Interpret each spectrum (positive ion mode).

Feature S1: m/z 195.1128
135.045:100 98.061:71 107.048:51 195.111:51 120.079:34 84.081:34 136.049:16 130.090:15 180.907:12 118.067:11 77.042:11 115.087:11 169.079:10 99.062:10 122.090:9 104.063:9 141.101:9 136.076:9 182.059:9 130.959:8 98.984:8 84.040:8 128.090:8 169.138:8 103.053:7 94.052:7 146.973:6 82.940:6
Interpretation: The ion at 98.061 would be the monomer if this is a proton-bound dimer. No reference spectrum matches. Formula: undetermined. By mass alone: 115.087 C5H11N2O+, 84.081 C5H10N+. Retention time: 129 s.

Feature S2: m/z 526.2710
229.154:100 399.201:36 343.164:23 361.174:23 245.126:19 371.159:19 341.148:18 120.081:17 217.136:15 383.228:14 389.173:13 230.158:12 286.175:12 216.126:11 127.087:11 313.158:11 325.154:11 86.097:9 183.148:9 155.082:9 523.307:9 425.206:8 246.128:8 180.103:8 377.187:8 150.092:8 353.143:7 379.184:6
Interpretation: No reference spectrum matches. Formula: undetermined. By mass alone: 150.092 C9H12NO+, 127.087 C6H11N2O+, 120.081 C8H10N+, 86.097 C5H12N+. Retention time: 179 s.

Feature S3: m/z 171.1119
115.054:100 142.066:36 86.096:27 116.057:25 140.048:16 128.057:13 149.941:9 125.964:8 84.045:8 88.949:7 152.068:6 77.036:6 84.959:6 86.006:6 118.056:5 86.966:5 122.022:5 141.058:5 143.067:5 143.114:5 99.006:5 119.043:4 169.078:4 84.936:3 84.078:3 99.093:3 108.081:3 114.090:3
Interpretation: The ion is C8H15N2O2+. This scan alone may not settle the call. Some main peaks are unassigned, so the spectrum may be mixed. Retention time: 126 s.

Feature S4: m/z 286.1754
127.087:100[C6H11N2O+ loss of C7H13NO3] 143.119:75[C7H15N2O+ loss of C6H9NO3] 110.071:44[C5H8N3+ loss of C8H16O4] 86.096:39[C5H12N+] 229.154:36[C11H21N2O3+ loss of C2H3NO] 155.082:33[C7H11N2O2+ loss of C6H13NO2] 156.073:24 83.059:21 257.143:19 116.069:16 190.070:15 144.993:14 241.036:13 283.076:13 112.085:12 154.087:12[C8H12NO2+ loss of C5H12N2O2] 120.080:12[C8H10N+ loss of C5H14N2O4] 173.126:12 84.082:11 114.055:11[C5H8NO2+ loss of C8H16N2O2] 129.101:11[C6H13N2O+ loss of C7H11NO3] 140.001:11 269.123:11 204.110:11 144.966:11 184.134:11[C10H18NO2+ loss of C3H6N2O2] 199.068:11 87.097:11
Interpretation: Ion C13H24N3O4+, likely [M+H]+ of C13H23N3O4; structure open. This scan alone may not settle the call. Estimated probability 0.83. Retention time: 126 s.
Structure candidates for C13H23N3O4 [M+H]+, most likely first: Gly-Pro-Ile, CCC(C)C(NC(=O)C1CCCN1C(=O)CN)C(=O)O 11%; Gly-Pro-Leu, CC(C)CC(NC(=O)C1CCCN1C(=O)CN)C(=O)O 7%; not listed 82%

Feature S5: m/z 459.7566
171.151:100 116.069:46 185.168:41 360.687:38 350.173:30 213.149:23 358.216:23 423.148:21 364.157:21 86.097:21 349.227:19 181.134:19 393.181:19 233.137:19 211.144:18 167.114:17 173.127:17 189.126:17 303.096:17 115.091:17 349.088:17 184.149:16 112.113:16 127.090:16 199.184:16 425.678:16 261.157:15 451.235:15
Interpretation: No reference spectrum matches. Formula: undetermined. By mass alone: 86.097 C5H12N+. Retention time: 178 s.

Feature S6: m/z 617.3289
540.006:100 183.149:92[C10H19N2O+] 316.187:60[C14H26N3O5+] 155.083:56 211.143:54[C11H19N2O2+] 86.097:46[C5H12N+] 477.992:43 120.081:34[C8H10N+] 558.014:34 127.086:29[C6H11N2O+] 341.179:29 129.103:27 244.128:25 415.977:20 455.985:20 245.128:20[C14H17N2O2+] 475.992:19 217.133:18[C13H17N2O+] 247.157:17[C15H21NO2+•] 413.980:17 393.969:16 215.138:16 235.115:15[C6H15N6O4+] 136.075:15[C8H10NO+] 331.950:15 212.148:14 104.053:13 302.150:13[C16H20N3O3+]
Interpretation: Ion C30H45N6O8+, likely [M+H]+ of C30H44N6O8; structure open. Class: Polypeptides. Estimated probability 0.78. Retention time: 160 s.
Structure candidates for C30H44N6O8 [M+H]+, most likely first: CCC(C)C(NC(=O)C1CCCN1C(=O)C(Cc1ccccc1)NC(=O)C1CCCN1C(=O)CN)C(=O)NC(CO)C(=O)O (in silico) 8%; CC(C)CC(NC(=O)C1CCCN1C(=O)C(Cc1ccccc1)NC(=O)C1CCCN1C(=O)CN)C(=O)NC(CO)C(=O)O (in silico) 5%; not listed 87%

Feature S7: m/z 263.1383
120.081:100[C8H10N+ loss of C6H9NO3] 86.095:84 129.102:60[C6H13N2O+ loss of C8H6O2] 84.081:58[C5H10N+ loss of C9H9NO3] 136.076:46[C8H10NO+ loss of C6H9NO2] 110.072:40 244.165:30 203.082:25[C11H11N2O2+ loss of C3H8O] 157.134:17 143.118:16[C7H15N2O+ loss of C7H4O2] 197.128:15[C10H17N2O2+ loss of C4H2O] 127.086:14[C6H11N2O+ loss of C8H8O2] 150.060:14 175.087:14[C10H11N2O+ loss of C4H8O2] 130.085:14 119.049:13[C8H7O+ loss of C6H12N2O2] 172.081:12 84.045:12[C4H6NO+ loss of C10H13NO2] 91.054:11[C7H7+ loss of C7H12N2O3] 157.075:11[C10H9N2+ loss of C4H10O3] 98.062:10 187.112:10[C13H15O+ loss of CH4N2O2] 166.084:10 130.065:9[C9H8N+ loss of C5H11NO3] 207.086:9 226.156:9 102.055:9[C4H8NO2+ loss of C10H11NO] 132.107:8
Interpretation: Ion C14H19N2O3+, likely [M+H]+ of C14H18N2O3; structure open. Class: Carboxylic acids and derivatives. This scan alone may not settle the call. Estimated probability 0.81. Retention time: 140 s.
Structure candidates for C14H18N2O3 [M+H]+, most likely first: Prolylyphenylalanine, O=C(O)C(Cc1ccccc1)NC(=O)C1CCCN1 24%; not listed 76%

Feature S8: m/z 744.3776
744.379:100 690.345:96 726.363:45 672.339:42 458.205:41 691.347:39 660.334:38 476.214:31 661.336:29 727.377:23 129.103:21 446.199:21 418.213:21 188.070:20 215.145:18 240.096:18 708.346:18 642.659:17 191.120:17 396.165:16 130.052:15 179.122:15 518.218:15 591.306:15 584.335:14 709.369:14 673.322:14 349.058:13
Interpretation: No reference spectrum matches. Formula: undetermined. Mass differences fit 3 H2O to 690.345. Retention time: 125 s.

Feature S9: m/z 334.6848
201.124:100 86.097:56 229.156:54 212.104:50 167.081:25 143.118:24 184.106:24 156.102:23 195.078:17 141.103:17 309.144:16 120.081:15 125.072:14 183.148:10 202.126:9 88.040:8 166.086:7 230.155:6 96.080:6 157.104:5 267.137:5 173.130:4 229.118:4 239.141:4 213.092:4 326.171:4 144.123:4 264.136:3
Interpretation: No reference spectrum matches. Formula: undetermined. By mass alone: 125.072 C6H9N2O+, 120.081 C8H10N+, 88.040 C3H6NO2+, 86.097 C5H12N+. Retention time: 156 s.

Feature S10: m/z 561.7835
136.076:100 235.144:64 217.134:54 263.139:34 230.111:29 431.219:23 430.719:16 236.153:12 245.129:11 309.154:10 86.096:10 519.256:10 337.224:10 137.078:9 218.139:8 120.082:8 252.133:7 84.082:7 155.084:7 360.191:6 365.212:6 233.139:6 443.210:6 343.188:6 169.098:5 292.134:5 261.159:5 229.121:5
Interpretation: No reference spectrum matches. Formula: undetermined. By mass alone: 136.076 C8H10NO+, 86.096 C5H12N+, 84.082 C5H10N+. Retention time: 175 s.

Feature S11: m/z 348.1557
157.097:100[C7H13N2O2+ loss of C10H9NO3] 205.100:76 116.070:68[C5H10NO2+] 86.096:30[C5H12N+] 101.072:26[C4H9N2O+] 188.072:23[C11H10NO2+ loss of C6H12N2O3] 136.072:18[C3H10N3O3+] 129.100:18 156.078:16 104.052:15 170.062:15 247.128:12 160.082:12 173.127:11 110.074:11 206.101:11 158.099:11 209.093:10[C10H13N2O3+ loss of C7H9NO2] 168.080:9[C12H10N+ loss of C5H12N2O5] 143.084:9 171.071:9 120.056:8[C6H6N3+] 143.118:8[C7H15N2O+] 147.112:8[C6H15N2O2+] 147.069:8 84.044:8[C4H6NO+] 130.088:8 120.083:8
Interpretation: Ion C17H22N3O5+, likely [M+H]+ of C17H21N3O5; structure open. Estimated probability 0.80. Retention time: 130 s.

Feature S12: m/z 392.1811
245.114:100[C10H17N2O5+ loss of C9H9NO] 120.080:64[C8H10N+] 230.139:56[C11H20NO4+ loss of C8H6N2O2] 86.096:26[C5H12N+] 307.165:22[C16H23N2O4+ loss of C3H3NO2] 84.081:19[C5H10N+] 129.102:18[C6H13N2O+] 355.184:13 110.071:12[C5H8N3+] 309.179:12 164.107:10[C10H14NO+] 244.129:9[C10H18N3O4+ loss of C9H8O2] 246.117:9 116.071:8[C5H10NO2+] 212.129:8[C11H18NO3+ loss of C8H8N2O3] 155.082:8[C7H11N2O2+] 331.673:7 244.164:7 217.136:7 147.077:7[C5H11N2O3+] 231.142:6 84.045:6[C4H6NO+] 127.087:6[C6H11N2O+] 216.125:6 130.052:6 308.168:5 182.117:5[C10H16NO2+] 136.073:5
Interpretation: Ion formula probably C19H26N3O6+. Estimated probability 0.53. Retention time: 142 s.
Structure candidates for C19H25N3O6 [M+H]+, most likely first: NC(Cc1ccccc1)C(=O)N1CCC(C(=O)NC(CC(=O)O)C(=O)O)CC1 19%; Phe-Glu-Pro, NC(Cc1ccccc1)C(=O)NC(CCC(=O)O)C(=O)N1CCCC1C(=O)O 8%; not listed 73%

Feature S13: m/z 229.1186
116.071:100[C5H10NO2+ loss of C5H7NO2] 86.097:84[C5H12N+ loss of C5H5NO4] 84.044:39[C4H6NO+ loss of C6H11NO3] 118.085:6 87.101:6 183.110:4 84.083:4 168.082:4 85.041:3 141.102:3 155.114:3 128.957:3 201.006:3 130.066:3 181.106:3 148.956:3 117.077:2 183.091:2 96.047:2 136.041:2 161.106:2 126.058:2 181.130:2 182.951:2 120.943:2 129.071:2 197.025:2 113.110:2
Interpretation: The ion is C10H17N2O4+. Class: Carboxylic acids and derivatives. This scan alone may not settle the call. Estimated probability 0.97. Retention time: 128 s.

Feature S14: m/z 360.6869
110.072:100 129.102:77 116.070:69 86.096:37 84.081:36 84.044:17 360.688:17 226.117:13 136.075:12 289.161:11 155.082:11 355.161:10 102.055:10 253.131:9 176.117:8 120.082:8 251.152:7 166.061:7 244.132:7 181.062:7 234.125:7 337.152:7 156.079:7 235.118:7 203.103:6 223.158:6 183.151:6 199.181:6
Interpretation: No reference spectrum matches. Formula: undetermined. By mass alone: 116.070 C5H10NO2+, 102.055 C4H8NO2+, 86.096 C5H12N+, 84.081 C5H10N+, 84.044 C4H6NO+. Retention time: 137 s.

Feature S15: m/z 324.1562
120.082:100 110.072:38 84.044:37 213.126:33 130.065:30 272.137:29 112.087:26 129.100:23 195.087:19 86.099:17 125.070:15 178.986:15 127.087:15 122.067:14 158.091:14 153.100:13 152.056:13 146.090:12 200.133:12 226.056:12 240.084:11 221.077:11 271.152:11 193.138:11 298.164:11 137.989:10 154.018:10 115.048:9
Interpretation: Ion formula probably C18H23NNaO3+. This scan alone may not settle the call. Retention time: 125 s.

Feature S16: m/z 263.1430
86.097:100[C5H12N+ loss of C6H11NO3S] 167.082:36[C8H11N2O2+ loss of C3H12OS] 195.076:27 84.043:18 110.072:16 84.080:14 244.165:12 157.136:11 150.060:9 168.084:9 130.085:7 129.103:6[C6H13N2O+ loss of C5H10O2S] 116.071:5[C5H10NO2+ loss of C6H13NOS] 83.061:5[C4H7N2+ loss of C7H16O3S] 104.052:5[C4H10NS+ loss of C7H13NO3] 139.049:5 147.115:5 87.098:4 111.055:4[C5H7N2O+ loss of C6H16O2S] 95.066:4 226.151:4 175.121:4 120.080:4 213.086:4 247.091:4 157.108:3 138.114:3 166.124:3
Interpretation: [M+H]+ of C11H22N2O3S; a weak lead is H-Ile-Met-OH, CCC(C)C(N)C(=O)NC(CCSC)C(=O)O or something close to it. Estimated probability 0.56. Retention time: 131 s.

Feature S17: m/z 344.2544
86.096:100[C5H12N+] 229.154:46[C11H21N2O3+ loss of C6H13NO] 185.166:36 214.130:28 183.150:24 169.109:23 112.086:12[C5H10N3+] 87.100:11 197.104:10 199.179:9 186.134:8 215.142:8[C15H19O+ loss of C2H15N3O3] 127.085:7 155.077:7 110.071:7[C5H8N3+] 211.148:7[C16H19+ loss of CH15N3O4] 217.135:6 120.082:6 230.161:6 157.108:6 84.080:6[C5H10N+] 213.161:5[C11H21N2O2+ loss of C6H13NO2] 116.072:5 156.078:5 231.172:5 152.082:5[C7H10N3O+ loss of C10H24O3] 142.099:5 245.187:4[C12H25N2O3+ loss of C5H9NO]
Interpretation: Ion formula probably C17H34N3O4+. This scan alone may not settle the call. Estimated probability 0.86. Retention time: 157 s.

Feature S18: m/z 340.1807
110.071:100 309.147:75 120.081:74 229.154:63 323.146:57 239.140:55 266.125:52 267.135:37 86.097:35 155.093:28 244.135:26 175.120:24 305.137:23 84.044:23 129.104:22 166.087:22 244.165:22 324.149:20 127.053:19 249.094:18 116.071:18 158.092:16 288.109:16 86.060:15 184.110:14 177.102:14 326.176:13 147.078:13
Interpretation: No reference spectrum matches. Formula: undetermined. By mass alone: 158.092 C6H12N3O2+, 127.053 C10H7+, 120.081 C8H10N+, 116.071 C5H10NO2+, 86.097 C5H12N+, 86.060 C4H8NO+, 84.044 C4H6NO+. Retention time: 132 s.

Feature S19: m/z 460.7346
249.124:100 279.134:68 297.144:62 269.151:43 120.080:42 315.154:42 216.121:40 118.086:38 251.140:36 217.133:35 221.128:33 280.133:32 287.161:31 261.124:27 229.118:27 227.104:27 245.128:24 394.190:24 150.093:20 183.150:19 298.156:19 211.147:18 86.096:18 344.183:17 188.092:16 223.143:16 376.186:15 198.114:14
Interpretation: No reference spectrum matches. Formula: undetermined. By mass alone: 120.080 C8H10N+, 118.086 C5H12NO2+, 86.096 C5H12N+. Retention time: 164 s.

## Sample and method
Sample origin: Bacteroides fragilis
Acquired on: maXis
This injection: time: 72 h anaerobic incubation; method: polar C18 reverse phase, positive ESI, maXis Q-ToF; material: bacterial culture; medium: reinforced clostridial medium with bile salts; strain: Bacteroides fragilis CL05T00C42; extract: methanol
Study: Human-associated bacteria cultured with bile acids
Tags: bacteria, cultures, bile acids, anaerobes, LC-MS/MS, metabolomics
